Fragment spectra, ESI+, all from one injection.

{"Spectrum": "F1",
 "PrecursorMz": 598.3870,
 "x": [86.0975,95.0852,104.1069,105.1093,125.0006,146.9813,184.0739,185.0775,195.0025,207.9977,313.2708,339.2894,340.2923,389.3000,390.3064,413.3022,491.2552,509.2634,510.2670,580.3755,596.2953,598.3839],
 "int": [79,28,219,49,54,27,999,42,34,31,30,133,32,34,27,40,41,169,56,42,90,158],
 "assignment": ["C5H12N+","","C5H14NO+","","C2H6O4P+","","C5H15NO4P+","","","","","C21H39O3+","","","","","","","","C32H55NO6P+ (loss of H2O)","","C32H57NO7P+ precursor"]}
-> A weak lead: LPC 24:5, C32H56NO7P, [M+H]+. Retention 7.0 min.

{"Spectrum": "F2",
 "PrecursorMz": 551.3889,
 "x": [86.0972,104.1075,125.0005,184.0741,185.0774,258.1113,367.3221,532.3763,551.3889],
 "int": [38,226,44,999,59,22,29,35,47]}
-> Probably LPC 20:1, C28H56NO7P, as [M+H]+. What was isolated is the M+1 isotope of that ion. Retention 7.2 min.

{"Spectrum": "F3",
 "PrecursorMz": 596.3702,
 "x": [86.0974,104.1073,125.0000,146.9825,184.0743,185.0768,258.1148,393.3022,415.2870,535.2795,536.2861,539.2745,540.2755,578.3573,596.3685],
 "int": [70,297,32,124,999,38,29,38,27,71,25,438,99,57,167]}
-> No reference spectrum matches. No formula scored well. Low-mass fragments fit 104.1073 C5H14NO+, 86.0974 C5H12N+. Commonly read as 104.1073 (choline), though other structures fit. Retention 6.7 min.

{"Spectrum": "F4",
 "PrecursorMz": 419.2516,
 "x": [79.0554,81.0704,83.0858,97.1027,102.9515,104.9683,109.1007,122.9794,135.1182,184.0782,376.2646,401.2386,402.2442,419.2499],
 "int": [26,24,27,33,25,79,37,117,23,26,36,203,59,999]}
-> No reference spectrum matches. No formula scored well. Low-mass fragments fit 135.1182 C10H15+, 83.0858 C6H11+, 81.0704 C6H9+, 79.0554 C6H7+. Retention 6.0 min.

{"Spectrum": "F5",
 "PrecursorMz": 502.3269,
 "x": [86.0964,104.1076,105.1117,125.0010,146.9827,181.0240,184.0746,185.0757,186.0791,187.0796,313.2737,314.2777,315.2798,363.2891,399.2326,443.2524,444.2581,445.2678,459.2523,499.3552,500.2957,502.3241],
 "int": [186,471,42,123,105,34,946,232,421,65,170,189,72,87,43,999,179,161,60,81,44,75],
 "assignment": ["C5H12N+","C5H14NO+","","","C2H5NaO4P+","","","","","","C19H37O3+","","","","","","","","","","","C24H50NNaO6P+ precursor"]}
-> Composition C24H50NNaO6P+; not identified further. Likely class: Glycerophospholipids. Retention 6.4 min.

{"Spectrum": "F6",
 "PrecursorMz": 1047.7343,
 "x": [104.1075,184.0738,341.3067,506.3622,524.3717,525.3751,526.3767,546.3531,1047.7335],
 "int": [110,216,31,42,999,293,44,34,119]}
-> Composition C52H109N2O14P2+; not identified further. Much of the strong signal is not assigned to this ion. Retention 7.1 min.

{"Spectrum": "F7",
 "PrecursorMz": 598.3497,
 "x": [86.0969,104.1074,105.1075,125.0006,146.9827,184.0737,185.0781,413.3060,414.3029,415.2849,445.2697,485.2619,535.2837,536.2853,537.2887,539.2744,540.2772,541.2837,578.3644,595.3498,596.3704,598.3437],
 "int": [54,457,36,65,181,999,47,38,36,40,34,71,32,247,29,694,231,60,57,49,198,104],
 "assignment": ["C5H12N+","C5H14NO+","","","C2H5NaO4P+","","","","","","","","","","","C26H45NaO8P+ (loss of C3H9N)","","","","","","C29H54NNaO8P+ precursor"]}
-> Best ion formula, uncertain: C29H54NNaO8P+. Retention 6.7 min.

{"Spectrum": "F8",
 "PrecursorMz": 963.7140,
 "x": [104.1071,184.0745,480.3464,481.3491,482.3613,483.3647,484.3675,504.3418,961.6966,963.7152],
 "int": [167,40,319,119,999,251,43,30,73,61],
 "assignment": ["C5H14NO+","C5H15NO4P+","C24H51NO6P+","","C24H53NO6P+","","","","","C48H105N2O12P2+ precursor"]}
-> Best ion formula, uncertain: C48H105N2O12P2+. Retention 6.7 min.

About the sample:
Species: Kyphosus
Mass spectrometer: maXis
Study design: Untargeted LC-MS/MS of digesta from gut subsections of Kyphosus fish (stomach, midgut, hindgut, pyloric caeca) to describe how gut metabolomes change along the gastrointestinal tract. The design is observational, with five fish sampled at several gut positions, paired with 16S microbiota profiling.
Sample: extract: 50% MeOH/H2O; method: polar C18, ESI positive, DDA, maXis HD; gut section: pyloric caeca; material: gut digesta
Data set: Fishgut Samples from Kona June 2019
Repository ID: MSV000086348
